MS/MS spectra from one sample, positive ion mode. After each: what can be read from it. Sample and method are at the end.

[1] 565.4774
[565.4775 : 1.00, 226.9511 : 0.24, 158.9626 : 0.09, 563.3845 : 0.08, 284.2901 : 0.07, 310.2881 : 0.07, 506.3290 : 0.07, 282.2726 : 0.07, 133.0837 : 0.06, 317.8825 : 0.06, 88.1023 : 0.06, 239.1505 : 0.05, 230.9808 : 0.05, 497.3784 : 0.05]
Ion formula probably C33H66NaO5+. Another ion of the same compound would help confirm this. Retention time: 12.7 min.

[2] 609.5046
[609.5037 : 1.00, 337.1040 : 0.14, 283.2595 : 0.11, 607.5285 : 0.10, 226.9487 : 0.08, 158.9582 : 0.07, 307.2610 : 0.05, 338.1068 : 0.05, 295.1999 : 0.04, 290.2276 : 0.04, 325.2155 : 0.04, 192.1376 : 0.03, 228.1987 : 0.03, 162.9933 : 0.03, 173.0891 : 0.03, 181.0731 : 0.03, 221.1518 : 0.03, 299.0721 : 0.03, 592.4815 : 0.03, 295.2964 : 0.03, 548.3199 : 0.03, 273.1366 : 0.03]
Ion formula probably C37H69O6+. A better scan would help confirm this. Retention time: 12.7 min.

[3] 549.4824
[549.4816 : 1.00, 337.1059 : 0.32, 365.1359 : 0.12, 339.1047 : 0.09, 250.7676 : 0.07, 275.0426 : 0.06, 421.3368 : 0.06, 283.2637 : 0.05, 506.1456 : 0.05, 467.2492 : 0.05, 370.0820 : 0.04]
Ion formula probably C33H66NaO4+. Another ion of the same compound would help confirm this. Retention time: 12.7 min.

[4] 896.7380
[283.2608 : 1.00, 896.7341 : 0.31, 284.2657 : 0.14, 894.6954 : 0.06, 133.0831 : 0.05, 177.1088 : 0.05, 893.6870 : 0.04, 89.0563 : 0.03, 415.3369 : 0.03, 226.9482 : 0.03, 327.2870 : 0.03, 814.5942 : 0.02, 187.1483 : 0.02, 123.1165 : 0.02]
Ion formula probably C49H102NO12+. Retention time: 12.8 min.

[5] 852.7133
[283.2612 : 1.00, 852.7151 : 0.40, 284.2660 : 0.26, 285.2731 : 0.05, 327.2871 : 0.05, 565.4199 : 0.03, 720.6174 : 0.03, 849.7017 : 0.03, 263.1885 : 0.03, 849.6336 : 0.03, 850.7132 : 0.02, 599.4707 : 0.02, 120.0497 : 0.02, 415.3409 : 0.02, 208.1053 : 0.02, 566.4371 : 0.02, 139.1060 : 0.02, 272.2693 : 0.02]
Ion formula probably C47H98NO11+. Retention time: 12.9 min.
Possible structures for C47H94O11 [M+NH4]+ (probability): CCCCCCCCCCCCCCCC(=O)OCCOCCOCCOCCOCCOCCOCCOCCOCCOCCCCCCCCCCCCC (50%); something else (50%)
Assigned peaks: 852.7151: precursor; 327.2871: C20H39O3+; 283.2612: C18H35O2+

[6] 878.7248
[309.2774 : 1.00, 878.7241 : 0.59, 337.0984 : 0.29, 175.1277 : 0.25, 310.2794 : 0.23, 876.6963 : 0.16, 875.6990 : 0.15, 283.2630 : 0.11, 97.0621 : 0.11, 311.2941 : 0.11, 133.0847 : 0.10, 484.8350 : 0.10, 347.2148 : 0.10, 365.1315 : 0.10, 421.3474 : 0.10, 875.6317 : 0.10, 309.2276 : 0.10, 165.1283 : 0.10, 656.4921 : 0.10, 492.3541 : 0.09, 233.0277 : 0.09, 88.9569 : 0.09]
Ion formula probably C56H96NO6+. A better scan would help confirm this. Retention time: 12.9 min.
Assigned peaks: 878.7241: precursor; 421.3474: C30H45O+; 311.2941: C20H39O2+; 309.2774: C20H37O2+; 309.2276: C15H33O6+; 283.2630: C18H35O2+

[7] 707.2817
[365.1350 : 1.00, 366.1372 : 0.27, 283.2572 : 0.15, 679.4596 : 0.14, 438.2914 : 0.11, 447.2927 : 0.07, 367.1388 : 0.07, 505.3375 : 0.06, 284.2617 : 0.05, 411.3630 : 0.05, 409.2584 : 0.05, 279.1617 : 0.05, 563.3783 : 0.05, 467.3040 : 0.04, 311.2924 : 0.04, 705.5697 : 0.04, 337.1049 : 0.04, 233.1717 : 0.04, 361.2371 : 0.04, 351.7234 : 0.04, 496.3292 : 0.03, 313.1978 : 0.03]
Ion formula probably C40H44NaO10+. A better scan would help confirm this. Retention time: 13.0 min.
Assigned peaks: 438.2914: C32H38O+•; 365.1350: C20H22NaO5+

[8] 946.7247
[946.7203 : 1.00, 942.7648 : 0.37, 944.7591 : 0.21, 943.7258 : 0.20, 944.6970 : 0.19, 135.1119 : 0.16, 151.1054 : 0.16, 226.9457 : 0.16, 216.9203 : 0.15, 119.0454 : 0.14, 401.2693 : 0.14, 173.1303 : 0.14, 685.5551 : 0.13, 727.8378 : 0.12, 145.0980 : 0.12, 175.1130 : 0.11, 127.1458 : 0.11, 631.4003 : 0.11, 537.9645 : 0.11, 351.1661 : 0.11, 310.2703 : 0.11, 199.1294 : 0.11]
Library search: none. No confident formula. Small ions: 135.1119 C5H15N2O2+. Retention time: 13.0 min.

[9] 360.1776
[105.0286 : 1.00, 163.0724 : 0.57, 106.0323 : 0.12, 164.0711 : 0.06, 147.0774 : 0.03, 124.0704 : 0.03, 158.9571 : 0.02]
Ion formula probably C20H26NO5+. Another ion of the same compound would help confirm this. Much of the strong signal is not assigned to this ion. Retention time: 13.0 min.

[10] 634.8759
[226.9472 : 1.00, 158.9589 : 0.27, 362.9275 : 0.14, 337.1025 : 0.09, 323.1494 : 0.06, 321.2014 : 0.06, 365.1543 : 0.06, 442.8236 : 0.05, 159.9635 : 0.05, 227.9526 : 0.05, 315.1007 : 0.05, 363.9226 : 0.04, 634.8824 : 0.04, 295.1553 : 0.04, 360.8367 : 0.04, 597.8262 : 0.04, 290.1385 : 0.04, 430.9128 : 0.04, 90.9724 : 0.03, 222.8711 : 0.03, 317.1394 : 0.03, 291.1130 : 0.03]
Reads as inorganic or metal-containing ion. Retention time: 13.3 min.

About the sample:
Organism: Homo sapiens
MS platform: maXis
Study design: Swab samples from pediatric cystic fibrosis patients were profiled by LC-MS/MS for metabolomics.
Clinical group: pediatric cystic fibrosis
Method: maXis LC-MS/MS
Dataset: Pediatric CF samples
Keywords: Cystic fibrosis, pediatric
